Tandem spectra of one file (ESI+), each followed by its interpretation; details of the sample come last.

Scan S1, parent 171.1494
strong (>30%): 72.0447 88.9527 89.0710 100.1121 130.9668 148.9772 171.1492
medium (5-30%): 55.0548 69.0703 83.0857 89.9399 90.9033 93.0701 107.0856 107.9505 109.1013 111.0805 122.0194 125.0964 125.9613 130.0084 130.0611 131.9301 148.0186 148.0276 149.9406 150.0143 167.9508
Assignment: Best ion formula, uncertain: C9H19N2O+. Some main peaks are unassigned, so the spectrum may be mixed. Elutes at 4.4 min.

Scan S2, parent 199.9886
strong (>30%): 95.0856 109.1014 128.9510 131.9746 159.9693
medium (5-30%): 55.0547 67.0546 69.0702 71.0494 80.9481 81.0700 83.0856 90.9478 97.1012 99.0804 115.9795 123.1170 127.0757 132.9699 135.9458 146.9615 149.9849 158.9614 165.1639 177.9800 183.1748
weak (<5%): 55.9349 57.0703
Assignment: Probably not a sample metabolite as such: iron adduct ion, FeC5H8N2O3+. Elutes at 4.2 min.

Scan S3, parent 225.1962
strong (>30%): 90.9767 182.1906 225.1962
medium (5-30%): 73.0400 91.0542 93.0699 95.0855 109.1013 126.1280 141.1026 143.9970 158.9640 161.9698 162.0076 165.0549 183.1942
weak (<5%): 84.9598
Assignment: Best ion formula, uncertain: C13H25N2O+. The call may need more than this one scan. Elutes at 4.5 min.

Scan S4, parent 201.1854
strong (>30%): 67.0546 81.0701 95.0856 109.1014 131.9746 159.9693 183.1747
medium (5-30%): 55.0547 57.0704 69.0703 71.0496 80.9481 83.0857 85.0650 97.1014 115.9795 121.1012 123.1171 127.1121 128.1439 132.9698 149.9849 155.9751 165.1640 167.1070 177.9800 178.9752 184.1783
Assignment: Likely formula C12H24O2 ([M+H]+, ion C12H25O2+). Elutes at 4.2 min.
Assigned peaks: 183.1747 C12H23O+ loss of H2O; 165.1640 C12H21+ loss of 2 H2O; 127.1121 C8H15O+ loss of C4H10O; 123.1171 C9H15+ loss of C3H10O2; 121.1012 C9H13+ loss of C3H12O2; 109.1014 C8H13+ loss of C4H12O2; 97.1014 C7H13+; 95.0856 C7H11+; 85.0650 C5H9O+; 83.0857 C6H11+; 81.0701 C6H9+; 71.0496 C4H7O+; 69.0703 C5H9+; 67.0546 C5H7+; 57.0704 C4H9+; 55.0547 C4H7+
Candidates for C12H24O2 [M+H]+, with the chance of each: dodec-6-ene-1,12-diol, OCCCCCC=CCCCCCO, p=0.13; something else, p=0.87

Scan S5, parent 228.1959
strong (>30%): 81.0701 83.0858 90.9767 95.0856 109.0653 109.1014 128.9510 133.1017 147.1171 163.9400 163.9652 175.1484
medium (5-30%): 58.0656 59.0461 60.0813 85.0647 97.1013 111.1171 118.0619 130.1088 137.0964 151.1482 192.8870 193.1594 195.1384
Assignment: [M+H]+ of C13H25NO2; best candidate, uncertain: 1-(heptan-2-ylamino)cyclopentane-1-carboxylic acid, CCCCCC(C)NC1(C(=O)O)CCCC1. Elutes at 4.6 min.
Assigned peaks: 193.1594 C13H21O+ loss of H2O + NH3; 175.1484 C13H19+ loss of 2 H2O + NH3; 151.1482 C11H19+ loss of C2H7NO2; 147.1171 C11H15+ loss of C2H11NO2; 133.1017 C10H13+ loss of C3H13NO2; 111.1171 C8H15+; 109.1014 C8H13+; 109.0653 C7H9O+; 97.1013 C7H13+; 95.0856 C7H11+; 85.0647 C5H9O+; 83.0858 C6H11+; 81.0701 C6H9+; 60.0813 C3H10N+; 58.0656 C3H8N+
Candidates for C13H25NO2 [M+H]+, with the chance of each: 1-(heptan-2-ylamino)cyclopentane-1-carboxylic acid, CCCCCC(C)NC1(C(=O)O)CCCC1, p=0.51; something else, p=0.49

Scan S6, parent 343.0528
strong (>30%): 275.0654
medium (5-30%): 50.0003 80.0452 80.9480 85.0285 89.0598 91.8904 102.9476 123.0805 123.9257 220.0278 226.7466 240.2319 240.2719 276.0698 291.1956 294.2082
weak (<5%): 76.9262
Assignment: Low-mass fragments fit 123.0805 C8H11O+, 89.0598 C4H9O2+, 85.0285 C4H5O2+. Candidate ion formulas, none certain: C20H11N2O2S+ 0.15. Elutes at 4.3 min.

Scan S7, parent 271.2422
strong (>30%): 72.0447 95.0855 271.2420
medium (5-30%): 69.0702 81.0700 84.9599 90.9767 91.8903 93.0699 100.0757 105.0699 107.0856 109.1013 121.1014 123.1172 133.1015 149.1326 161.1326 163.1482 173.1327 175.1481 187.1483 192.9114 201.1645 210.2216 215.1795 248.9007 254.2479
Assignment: Ion formula C20H31+; adduct and structure open. A better scan would help confirm this. Elutes at 4.5 min.
Assigned peaks: 271.2420 C20H31+ (precursor); 215.1795 C16H23+ loss of C4H8; 201.1645 C15H21+ loss of C5H10; 187.1483 C14H19+ loss of C6H12; 175.1481 C13H19+ loss of C7H12; 173.1327 C13H17+ loss of C7H14; 163.1482 C12H19+; 161.1326 C12H17+; 149.1326 C11H17+; 133.1015 C10H13+; 123.1172 C9H15+; 121.1014 C9H13+; 109.1013 C8H13+; 107.0856 C8H11+; 105.0699 C8H9+; 95.0855 C7H11+; 93.0699 C7H9+; 81.0700 C6H9+; 69.0702 C5H9+

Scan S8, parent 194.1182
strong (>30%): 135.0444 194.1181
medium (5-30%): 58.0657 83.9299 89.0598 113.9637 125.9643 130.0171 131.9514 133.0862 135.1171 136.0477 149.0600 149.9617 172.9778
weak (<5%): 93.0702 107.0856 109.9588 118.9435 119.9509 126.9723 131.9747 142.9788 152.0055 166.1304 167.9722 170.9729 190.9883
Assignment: Best ion formula, uncertain: C11H16NO2+. Elutes at 4.3 min.
Assigned peaks: 194.1181 C11H16NO2+ (precursor); 149.0600 C9H9O2+ loss of C2H7N; 135.1171 C10H15+ loss of CHNO2; 135.0444 C8H7O2+ loss of C3H9N; 107.0856 C8H11+ loss of C3H5NO2; 93.0702 C7H9+; 58.0657 C3H8N+
Candidates for C11H16NO2 [M]+, with the chance of each: (3-carboxyphenyl)methyl-trimethylazanium, C[N+](C)(C)Cc1cccc(C(=O)O)c1, p=0.47; (4-carboxyphenyl)methyl-trimethylazanium, C[N+](C)(C)Cc1ccc(C(=O)O)cc1, p=0.05; something else, p=0.48

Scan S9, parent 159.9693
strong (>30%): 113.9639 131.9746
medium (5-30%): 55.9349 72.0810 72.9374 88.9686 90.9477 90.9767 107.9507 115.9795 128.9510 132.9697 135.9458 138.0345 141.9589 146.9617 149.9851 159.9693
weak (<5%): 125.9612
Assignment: Likely inorganic or metal-containing ion. Elutes at 4.3 min.

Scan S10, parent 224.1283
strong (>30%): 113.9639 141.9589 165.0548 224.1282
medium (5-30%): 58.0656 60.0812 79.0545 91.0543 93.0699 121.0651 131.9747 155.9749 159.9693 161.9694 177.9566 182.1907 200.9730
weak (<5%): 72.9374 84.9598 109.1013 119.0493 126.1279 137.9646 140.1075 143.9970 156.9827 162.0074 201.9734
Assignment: Ion formula C12H18NO3+; adduct and structure open. Elutes at 4.5 min.

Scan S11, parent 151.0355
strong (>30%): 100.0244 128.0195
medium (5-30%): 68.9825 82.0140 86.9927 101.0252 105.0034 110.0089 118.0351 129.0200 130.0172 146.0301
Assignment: Probably not a sample metabolite as such: magnesium adduct ion, MgC5H7N2O2+. Elutes at 4.5 min.

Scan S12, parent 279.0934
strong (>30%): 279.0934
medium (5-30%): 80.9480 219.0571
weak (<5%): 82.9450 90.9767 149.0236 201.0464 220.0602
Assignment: Best ion formula, uncertain: C18H16OP+. A better scan would help confirm this. Elutes at 4.2 min.

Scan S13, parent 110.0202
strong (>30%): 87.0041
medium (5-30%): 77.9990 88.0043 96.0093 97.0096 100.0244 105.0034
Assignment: Probably not a sample metabolite as such: magnesium adduct ion, MgC2H4N3O+. Elutes at 4.2 min.

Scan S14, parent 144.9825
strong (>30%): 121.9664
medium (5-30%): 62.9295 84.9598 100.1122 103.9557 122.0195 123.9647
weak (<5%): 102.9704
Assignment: Likely inorganic or metal-containing ion. Elutes at 4.3 min.

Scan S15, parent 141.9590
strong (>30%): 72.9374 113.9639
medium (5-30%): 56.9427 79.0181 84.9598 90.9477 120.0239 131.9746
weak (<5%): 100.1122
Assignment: Likely inorganic or metal-containing ion. Elutes at 4.4 min.

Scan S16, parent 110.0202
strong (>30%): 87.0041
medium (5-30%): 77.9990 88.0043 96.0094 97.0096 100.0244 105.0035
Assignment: Probably not a sample metabolite as such: magnesium adduct ion, MgC2H4N3O+. A better scan would help confirm this. Elutes at 4.5 min.

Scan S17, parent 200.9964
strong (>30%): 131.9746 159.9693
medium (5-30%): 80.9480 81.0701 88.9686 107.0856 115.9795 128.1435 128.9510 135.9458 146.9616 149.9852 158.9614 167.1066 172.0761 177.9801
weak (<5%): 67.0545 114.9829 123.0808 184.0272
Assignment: Likely inorganic or metal-containing ion. Elutes at 4.6 min.

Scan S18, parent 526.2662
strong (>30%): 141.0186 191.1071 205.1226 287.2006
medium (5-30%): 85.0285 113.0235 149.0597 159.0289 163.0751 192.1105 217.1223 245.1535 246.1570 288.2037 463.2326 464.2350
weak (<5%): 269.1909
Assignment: Likely formula C26H36O10 ([M+NH4]+, ion C26H40NO10+). Elutes at 4.5 min.
Assigned peaks: 463.2326 C25H35O8+ loss of CH5NO2; 287.2006 C19H27O2+; 269.1909 C19H25O+; 245.1535 C16H21O2+; 217.1223 C14H17O2+; 205.1226 C13H17O2+; 191.1071 C12H15O2+; 163.0751 C10H11O2+; 159.0289 C6H7O5+; 149.0597 C9H9O2+; 141.0186 C6H5O4+; 113.0235 C5H5O3+; 85.0285 C4H5O2+

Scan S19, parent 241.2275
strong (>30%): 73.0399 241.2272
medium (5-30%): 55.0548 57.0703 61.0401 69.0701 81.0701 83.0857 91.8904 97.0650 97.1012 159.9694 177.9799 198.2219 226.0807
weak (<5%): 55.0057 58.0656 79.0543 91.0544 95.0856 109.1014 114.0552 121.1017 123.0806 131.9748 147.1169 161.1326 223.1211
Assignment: Likely formula C14H28N2O ([M+H]+, ion C14H29N2O+). Elutes at 4.5 min.
Assigned peaks: 241.2272 C14H29N2O+ (precursor); 198.2219 C13H28N+ loss of HNCO; 123.0806 C8H11O+; 121.1017 C9H13+; 109.1014 C8H13+; 97.1012 C7H13+; 97.0650 C6H9O+; 95.0856 C7H11+; 91.0544 C7H7+; 83.0857 C6H11+; 81.0701 C6H9+; 79.0543 C6H7+; 73.0399 C2H5N2O+; 69.0701 C5H9+; 58.0656 C3H8N+; 57.0703 C4H9+; 55.0548 C4H7+
Candidates for C14H28N2O [M+H]+, with the chance of each: 5,5-dipentyl-1,3-diazinan-2-one, CCCCCC1(CCCCC)CNC(=O)NC1, p=0.08; 4-undecylimidazolidin-2-one, CCCCCCCCCCCC1CNC(=O)N1, p=0.08; something else, p=0.84

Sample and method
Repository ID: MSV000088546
